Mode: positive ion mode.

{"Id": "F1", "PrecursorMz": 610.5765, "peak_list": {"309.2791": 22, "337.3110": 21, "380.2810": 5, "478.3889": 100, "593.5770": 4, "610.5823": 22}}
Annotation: Main product ions: 337.3110 C22H41O2+, 309.2791 C20H37O2+. Ion formula probably C38H76NO4+. Some main peaks are unassigned, so the spectrum may be mixed. It comes off at 564 s.

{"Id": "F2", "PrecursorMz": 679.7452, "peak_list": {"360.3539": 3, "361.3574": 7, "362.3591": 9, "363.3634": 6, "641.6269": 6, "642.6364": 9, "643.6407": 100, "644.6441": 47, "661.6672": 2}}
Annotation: Reads as inorganic or metal-containing ion. It comes off at 553 s.

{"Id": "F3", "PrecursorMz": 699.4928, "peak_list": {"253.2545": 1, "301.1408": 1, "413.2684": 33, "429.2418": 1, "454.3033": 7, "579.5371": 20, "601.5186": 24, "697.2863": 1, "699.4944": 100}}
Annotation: Fragments: 601.5186 C37H70NaO4+, 413.2684 C19H42O7P+. Ion formula probably C37H73NaO8P+. Class: Glycerophospholipids. It comes off at 642 s.

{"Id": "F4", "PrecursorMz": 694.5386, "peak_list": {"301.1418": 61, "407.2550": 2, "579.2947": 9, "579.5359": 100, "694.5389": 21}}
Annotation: The ion is C37H77NO8P+. It comes off at 590 s.

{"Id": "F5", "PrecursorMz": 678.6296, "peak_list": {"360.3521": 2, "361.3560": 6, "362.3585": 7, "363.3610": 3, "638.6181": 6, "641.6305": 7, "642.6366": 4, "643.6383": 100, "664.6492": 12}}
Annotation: Reads as inorganic or metal-containing ion. It comes off at 553 s.

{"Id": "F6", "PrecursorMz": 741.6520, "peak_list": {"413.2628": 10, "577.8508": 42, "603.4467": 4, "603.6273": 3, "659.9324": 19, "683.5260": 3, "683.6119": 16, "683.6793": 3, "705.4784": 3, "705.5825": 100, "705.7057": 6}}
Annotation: Ion formula probably C44H89N2O4S+. Another ion of the same compound would help confirm this. It comes off at 598 s.

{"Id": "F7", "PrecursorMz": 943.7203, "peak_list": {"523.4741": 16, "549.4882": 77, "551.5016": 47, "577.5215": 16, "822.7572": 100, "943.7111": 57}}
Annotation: Ion formula probably C59H100KO6+. Another ion of the same compound would help confirm this. It comes off at 619 s.

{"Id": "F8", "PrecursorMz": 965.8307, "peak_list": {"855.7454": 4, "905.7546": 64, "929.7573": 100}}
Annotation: Ion formula probably C61H109N2O6+. Another ion of the same compound would help confirm this. Some main peaks are unassigned, so the spectrum may be mixed. It comes off at 633 s.

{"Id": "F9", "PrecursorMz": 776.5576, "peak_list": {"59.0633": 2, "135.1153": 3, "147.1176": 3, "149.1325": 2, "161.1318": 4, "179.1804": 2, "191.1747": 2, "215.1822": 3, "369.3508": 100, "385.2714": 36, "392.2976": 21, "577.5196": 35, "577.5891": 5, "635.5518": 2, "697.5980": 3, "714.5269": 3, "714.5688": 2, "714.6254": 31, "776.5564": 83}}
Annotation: Fragment formulas: 577.5196 C37H69O4+, 385.2714 C18H42O6P+, 369.3508 C27H45+. Ion formula probably C45H79NO7P+. Class: Glycerophospholipids. It comes off at 631 s.

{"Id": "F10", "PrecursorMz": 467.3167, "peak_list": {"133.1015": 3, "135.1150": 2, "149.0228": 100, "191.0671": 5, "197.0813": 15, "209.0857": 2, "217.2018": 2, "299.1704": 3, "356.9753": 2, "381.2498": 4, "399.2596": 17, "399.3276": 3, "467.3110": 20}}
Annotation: Assigned ions: 197.0813 C10H13O4+, 149.0228 C8H5O3+. Ion formula probably C30H43O4+. It comes off at 567 s.

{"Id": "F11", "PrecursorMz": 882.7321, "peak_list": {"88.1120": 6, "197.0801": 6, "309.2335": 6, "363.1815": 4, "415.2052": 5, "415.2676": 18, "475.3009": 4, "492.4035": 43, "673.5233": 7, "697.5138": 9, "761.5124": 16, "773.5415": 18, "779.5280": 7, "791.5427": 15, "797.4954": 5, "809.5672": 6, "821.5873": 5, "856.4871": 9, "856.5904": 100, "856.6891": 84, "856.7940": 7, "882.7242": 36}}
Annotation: Ion formula probably C59H96NO4+. Another ion of the same compound would help confirm this. Some main peaks are unassigned, so the spectrum may be mixed. It comes off at 570 s.

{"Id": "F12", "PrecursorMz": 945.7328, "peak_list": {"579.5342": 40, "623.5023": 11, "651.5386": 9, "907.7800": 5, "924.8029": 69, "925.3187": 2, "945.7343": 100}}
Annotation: Ion formula probably C59H102KO6+. Another ion of the same compound would help confirm this. It comes off at 630 s.

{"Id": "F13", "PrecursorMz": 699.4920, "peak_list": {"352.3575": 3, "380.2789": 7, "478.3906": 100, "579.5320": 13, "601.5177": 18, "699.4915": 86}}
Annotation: Ion formula probably C37H73NaO8P+. A better scan would help confirm this. It comes off at 585 s.

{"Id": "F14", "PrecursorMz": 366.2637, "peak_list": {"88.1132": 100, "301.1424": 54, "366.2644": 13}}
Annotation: Ion formula probably C21H36NO4+. A better scan would help confirm this. It comes off at 574 s.

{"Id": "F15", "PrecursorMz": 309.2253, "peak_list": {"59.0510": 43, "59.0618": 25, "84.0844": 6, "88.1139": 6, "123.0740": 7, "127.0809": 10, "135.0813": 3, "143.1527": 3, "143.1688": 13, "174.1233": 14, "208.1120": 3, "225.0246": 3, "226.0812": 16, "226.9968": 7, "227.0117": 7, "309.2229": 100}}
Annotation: Fragments with one fitting formula: 174.1233 C7H16N3O2+, 135.0813 C9H11O+. It comes off at 569 s.

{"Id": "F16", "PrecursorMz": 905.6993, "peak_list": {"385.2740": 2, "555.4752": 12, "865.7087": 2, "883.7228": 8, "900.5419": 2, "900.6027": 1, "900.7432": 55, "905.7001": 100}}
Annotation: The ion is C59H94NaO5+. Another ion of the same compound would help confirm this. It comes off at 573 s.

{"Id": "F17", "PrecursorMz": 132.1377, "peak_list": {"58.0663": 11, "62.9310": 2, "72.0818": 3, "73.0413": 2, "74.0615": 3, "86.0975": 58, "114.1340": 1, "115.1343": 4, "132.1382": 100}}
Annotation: Ion formula probably C7H18NO+. This spectrum alone may not be enough to confirm it. It comes off at 566 s.

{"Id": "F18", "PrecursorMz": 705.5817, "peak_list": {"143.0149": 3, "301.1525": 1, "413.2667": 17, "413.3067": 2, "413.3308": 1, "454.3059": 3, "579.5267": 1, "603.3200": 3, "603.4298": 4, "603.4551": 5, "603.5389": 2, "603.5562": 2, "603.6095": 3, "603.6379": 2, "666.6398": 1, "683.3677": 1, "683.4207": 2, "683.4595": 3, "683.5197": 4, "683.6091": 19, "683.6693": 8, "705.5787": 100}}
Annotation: Ion formula probably C42H82NaO4S+. Another ion of the same compound would help confirm this. It comes off at 598 s.

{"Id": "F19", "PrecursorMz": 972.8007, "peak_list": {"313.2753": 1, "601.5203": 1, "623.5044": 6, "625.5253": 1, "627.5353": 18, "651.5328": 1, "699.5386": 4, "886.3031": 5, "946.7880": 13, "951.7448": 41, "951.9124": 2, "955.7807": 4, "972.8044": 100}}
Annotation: Assigned ions: 946.7880 C61H104NO6+, 699.5386 C47H71O4+, 627.5353 C41H71O4+, 623.5044 C41H67O4+. The ion is C63H106NO6+. It comes off at 612 s.

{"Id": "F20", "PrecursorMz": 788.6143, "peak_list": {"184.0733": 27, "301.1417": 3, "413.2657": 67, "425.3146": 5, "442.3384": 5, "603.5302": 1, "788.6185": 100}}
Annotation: Main product ions: 413.2657 C19H42O7P+, 184.0733 C5H15NO4P+. Probably PC 36:1, C44H86NO8P, as [M+H]+. It comes off at 584 s.

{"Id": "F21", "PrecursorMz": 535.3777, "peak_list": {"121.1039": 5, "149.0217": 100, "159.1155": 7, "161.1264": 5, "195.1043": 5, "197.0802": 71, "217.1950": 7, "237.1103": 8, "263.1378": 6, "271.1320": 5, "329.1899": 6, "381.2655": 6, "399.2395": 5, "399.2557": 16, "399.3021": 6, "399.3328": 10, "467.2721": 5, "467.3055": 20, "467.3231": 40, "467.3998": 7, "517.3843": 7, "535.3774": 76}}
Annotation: Peaks explained: 271.1320 C17H19O3+, 217.1950 C16H25+, 197.0802 C10H13O4+. Ion formula probably C35H51O4+. It comes off at 567 s.

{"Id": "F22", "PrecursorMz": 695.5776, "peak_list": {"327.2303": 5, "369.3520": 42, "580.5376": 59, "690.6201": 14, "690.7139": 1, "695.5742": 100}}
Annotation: Ion formula probably C47H76NaO2+. A better scan would help confirm this. It comes off at 636 s.

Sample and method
Species: Mus musculus
This injection: time: 1 year old; genotype: Abca1/Abcg1 double knockout, cone specific; material: retinal tissue
Data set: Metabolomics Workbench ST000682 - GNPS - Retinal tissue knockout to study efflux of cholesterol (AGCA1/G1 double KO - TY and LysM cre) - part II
Tags: Metabolomics Workbench, ST000682, MS analysis
MassIVE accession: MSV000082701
